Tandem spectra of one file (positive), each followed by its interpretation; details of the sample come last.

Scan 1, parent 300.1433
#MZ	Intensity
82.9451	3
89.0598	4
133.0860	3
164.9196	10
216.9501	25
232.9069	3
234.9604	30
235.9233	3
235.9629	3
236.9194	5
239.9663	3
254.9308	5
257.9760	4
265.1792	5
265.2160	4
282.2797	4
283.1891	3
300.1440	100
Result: Tentative composition C14H22NO6+. The call may need more than this one scan. The spectrum may be mixed. Elutes at 1388 s. Energy setting: 25.

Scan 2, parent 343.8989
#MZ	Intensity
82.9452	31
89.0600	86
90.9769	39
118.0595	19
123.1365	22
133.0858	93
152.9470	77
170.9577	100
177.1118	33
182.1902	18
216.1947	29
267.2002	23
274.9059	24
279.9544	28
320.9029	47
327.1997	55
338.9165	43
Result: Fragments with one fitting formula: 133.0858 C6H13O3+, 89.0600 C4H9O2+. Elutes at 1389 s. Energy setting: 25.

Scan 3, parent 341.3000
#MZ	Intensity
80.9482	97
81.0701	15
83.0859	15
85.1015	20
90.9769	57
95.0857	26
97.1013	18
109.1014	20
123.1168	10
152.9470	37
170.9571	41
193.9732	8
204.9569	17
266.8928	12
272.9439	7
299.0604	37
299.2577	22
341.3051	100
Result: Fragments with one fitting formula: 123.1168 C9H15+, 109.1014 C8H13+, 97.1013 C7H13+, 95.0857 C7H11+, 85.1015 C6H13+, 83.0859 C6H11+, 81.0701 C6H9+. Elutes at 1394 s. Energy setting: 25.

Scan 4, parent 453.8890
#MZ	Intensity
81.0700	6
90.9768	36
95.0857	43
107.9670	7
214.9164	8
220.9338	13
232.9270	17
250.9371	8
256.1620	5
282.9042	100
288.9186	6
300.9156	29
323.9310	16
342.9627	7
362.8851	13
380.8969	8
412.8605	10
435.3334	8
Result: Likely inorganic or metal-containing ion. Confidence 0.80. Elutes at 1399 s. Energy setting: 25.

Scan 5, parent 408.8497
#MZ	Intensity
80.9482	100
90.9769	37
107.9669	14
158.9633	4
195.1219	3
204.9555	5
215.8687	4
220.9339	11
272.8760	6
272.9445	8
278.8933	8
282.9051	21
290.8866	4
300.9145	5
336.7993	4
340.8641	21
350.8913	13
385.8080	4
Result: Likely inorganic or metal-containing ion. Confidence 0.80. Elutes at 1404 s. Energy setting: 25.

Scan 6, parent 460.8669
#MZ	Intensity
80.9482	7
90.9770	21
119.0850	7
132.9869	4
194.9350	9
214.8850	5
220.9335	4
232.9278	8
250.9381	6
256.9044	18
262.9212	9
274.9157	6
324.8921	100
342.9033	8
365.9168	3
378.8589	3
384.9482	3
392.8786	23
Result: Likely inorganic or metal-containing ion. Confidence 0.80. Elutes at 1406 s. Energy setting: 25.

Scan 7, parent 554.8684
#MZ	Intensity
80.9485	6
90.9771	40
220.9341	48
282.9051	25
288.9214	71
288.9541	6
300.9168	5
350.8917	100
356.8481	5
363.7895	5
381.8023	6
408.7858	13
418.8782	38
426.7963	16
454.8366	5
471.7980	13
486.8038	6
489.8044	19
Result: Likely inorganic or metal-containing ion. Confidence 0.80. Elutes at 1418 s. Energy setting: 25.

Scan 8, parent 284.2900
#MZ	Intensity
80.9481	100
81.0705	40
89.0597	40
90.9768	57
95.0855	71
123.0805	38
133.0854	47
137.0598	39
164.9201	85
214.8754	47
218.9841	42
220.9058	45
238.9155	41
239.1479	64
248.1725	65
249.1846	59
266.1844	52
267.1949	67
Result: No annotation. Elutes at 1423 s. Energy setting: 25.

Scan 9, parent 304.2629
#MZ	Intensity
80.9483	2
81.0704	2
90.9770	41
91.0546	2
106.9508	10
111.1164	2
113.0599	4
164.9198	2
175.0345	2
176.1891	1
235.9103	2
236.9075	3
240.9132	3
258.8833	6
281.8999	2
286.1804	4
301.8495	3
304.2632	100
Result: Tentative composition C20H34NO+. Another ion of the same compound would help confirm this. Elutes at 1429 s. Energy setting: 25.

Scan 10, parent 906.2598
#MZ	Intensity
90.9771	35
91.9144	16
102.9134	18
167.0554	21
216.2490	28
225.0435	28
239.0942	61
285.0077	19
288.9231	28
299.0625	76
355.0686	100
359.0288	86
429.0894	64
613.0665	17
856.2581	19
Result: Likely siloxane background ion. Confidence 0.95. Elutes at 1436 s. Energy setting: 25.

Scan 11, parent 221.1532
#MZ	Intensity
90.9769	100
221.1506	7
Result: Tentative composition C14H21O2+. The call may need more than this one scan. Much of the strong signal is not assigned to this ion. The spectrum may be mixed. Elutes at 1440 s. Energy setting: 25.

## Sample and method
Organism or sample type: Homo sapiens
MS platform: ABI Sciex 6600 TripleTOF
Study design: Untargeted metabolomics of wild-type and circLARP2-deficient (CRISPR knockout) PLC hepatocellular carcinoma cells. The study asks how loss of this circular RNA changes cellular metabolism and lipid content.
Genotype: wild type
Strain: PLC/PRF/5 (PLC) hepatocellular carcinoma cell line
Material: Cultured cells
Run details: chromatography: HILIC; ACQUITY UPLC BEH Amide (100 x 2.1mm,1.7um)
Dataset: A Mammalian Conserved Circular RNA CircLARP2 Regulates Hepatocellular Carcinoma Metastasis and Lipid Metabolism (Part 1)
